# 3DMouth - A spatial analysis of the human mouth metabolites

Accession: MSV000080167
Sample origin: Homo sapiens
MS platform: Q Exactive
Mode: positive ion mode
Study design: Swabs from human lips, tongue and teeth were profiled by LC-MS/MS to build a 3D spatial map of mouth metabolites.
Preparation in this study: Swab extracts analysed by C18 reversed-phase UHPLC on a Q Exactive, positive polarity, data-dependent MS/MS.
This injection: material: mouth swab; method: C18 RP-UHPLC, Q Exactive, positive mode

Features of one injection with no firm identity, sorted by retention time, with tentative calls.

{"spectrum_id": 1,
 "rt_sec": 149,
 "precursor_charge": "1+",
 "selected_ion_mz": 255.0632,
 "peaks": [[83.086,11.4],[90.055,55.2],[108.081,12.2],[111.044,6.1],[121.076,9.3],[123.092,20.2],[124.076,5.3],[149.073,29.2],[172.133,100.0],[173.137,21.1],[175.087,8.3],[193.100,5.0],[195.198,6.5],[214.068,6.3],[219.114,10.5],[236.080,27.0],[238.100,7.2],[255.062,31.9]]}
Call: Tentative composition C10H16KO5+. Another ion of the same compound would help confirm this. Some main peaks are unassigned, so the spectrum may be mixed.

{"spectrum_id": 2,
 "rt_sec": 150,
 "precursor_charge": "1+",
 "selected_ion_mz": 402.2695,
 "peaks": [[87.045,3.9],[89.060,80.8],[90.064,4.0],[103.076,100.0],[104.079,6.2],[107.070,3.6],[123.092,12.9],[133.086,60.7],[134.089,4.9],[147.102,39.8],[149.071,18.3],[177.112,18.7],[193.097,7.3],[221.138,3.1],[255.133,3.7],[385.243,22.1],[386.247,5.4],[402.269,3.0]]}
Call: [M+NH4]+ of C17H36O9, probably COCCOCCOCCOCCOCCOCCOCCOCCO. Class: Organooxygen compounds. (p = 0.77).
Possible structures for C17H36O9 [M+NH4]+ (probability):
  COCCOCCOCCOCCOCCOCCOCCOCCO: 0.77
  none of these: 0.23
Peak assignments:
  89.060 C4H9O2+
  103.076 C5H11O2+ from *CCOCCOC
  147.102 C7H15O3+ from *CCOCCOCCOC
  177.112 C8H17O4+
  385.243 C17H37O9+
  402.269 precursor

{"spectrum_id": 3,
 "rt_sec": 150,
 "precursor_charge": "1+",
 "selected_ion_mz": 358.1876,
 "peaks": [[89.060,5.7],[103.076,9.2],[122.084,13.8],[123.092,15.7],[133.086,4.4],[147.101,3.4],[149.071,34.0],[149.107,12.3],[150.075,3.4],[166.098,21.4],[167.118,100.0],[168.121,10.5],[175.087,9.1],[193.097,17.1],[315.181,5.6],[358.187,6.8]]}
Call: Ion C18H24N5O3+, likely [M+H]+ of C18H23N5O3; structure open. (p = 0.86).
Peak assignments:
  103.076 C5H11O2+
  123.092 C7H11N2+
  149.071 C8H9N2O+
  149.107 C9H13N2+
  166.098 C8H12N3O+
  167.118 C9H15N2O+
  175.087 C10H11N2O+
  193.097 C10H13N2O2+
  315.181 C17H23N4O2+
  358.187 precursor

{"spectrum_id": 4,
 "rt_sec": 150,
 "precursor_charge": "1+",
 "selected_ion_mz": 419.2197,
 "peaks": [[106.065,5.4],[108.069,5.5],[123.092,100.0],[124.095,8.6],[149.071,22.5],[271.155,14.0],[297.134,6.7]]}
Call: Tentatively Cc1ccc(NC(=O)NC(C)c2ccccn2)cc1NC(=O)NC(C)c1ccccn1 or a related isomer (C23H26N6O2, [M+H]+). Class: Benzene and substituted derivatives. (p = 0.51).
Peak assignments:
  106.065 C7H8N+
  123.092 C7H11N2+
  149.071 C8H9N2O+
  271.155 C15H19N4O+
  297.134 C16H17N4O2+

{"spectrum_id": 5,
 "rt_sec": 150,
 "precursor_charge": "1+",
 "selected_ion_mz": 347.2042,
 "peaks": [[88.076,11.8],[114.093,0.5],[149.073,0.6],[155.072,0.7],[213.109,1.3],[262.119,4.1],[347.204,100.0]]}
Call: Fragments with one fitting formula: 88.076 C4H10NO+. Formula: undetermined. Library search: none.

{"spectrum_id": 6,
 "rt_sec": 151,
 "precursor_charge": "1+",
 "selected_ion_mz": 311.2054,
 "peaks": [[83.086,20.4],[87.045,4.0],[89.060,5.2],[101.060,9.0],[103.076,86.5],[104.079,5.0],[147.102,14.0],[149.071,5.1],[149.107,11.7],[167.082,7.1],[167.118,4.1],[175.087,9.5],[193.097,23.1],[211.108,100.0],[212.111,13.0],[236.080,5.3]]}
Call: Tentative composition C14H31O7+. Another ion of the same compound would help confirm this. Some main peaks are unassigned, so the spectrum may be mixed.

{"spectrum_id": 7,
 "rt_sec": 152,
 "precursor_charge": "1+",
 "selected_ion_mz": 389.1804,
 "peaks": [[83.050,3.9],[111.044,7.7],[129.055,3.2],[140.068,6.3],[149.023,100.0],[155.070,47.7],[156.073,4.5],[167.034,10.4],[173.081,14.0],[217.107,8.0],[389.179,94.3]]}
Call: Tentatively 1,4,7,14,17-pentaoxacyclotricosane-8,13,18,23-tetrone, O=C1CCCCC(=O)OCCOC(=O)CCCCC(=O)OCCOCCO1 (C18H28O9, [M+H]+). (p = 0.63).
Possible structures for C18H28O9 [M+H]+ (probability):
  1,4,7,14,17-pentaoxacyclotricosane-8,13,18,23-tetrone, O=C1CCCCC(=O)OCCOC(=O)CCCCC(=O)OCCOCCO1: 0.63
  none of these: 0.37
Peak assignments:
  111.044 C6H7O2+
  149.023 C8H5O3+
  167.034 C8H7O4+
  217.107 C10H17O5+
  389.179 precursor

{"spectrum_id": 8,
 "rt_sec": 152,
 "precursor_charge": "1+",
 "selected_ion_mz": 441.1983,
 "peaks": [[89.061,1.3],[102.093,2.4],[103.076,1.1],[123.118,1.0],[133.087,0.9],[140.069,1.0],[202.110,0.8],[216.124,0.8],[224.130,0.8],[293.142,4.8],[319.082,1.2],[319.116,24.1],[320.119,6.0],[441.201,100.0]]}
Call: Ion C23H26N6NaO2+, likely [M+Na]+ of C23H26N6O2; structure open. Another ion of the same compound would help confirm this. (p = 0.74).
Peak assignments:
  102.093 C5H12NO+
  103.076 C5H11O2+
  123.118 C9H15+
  293.142 C17H17N4O+
  319.116 C16H16N4NaO2+
  441.201 precursor
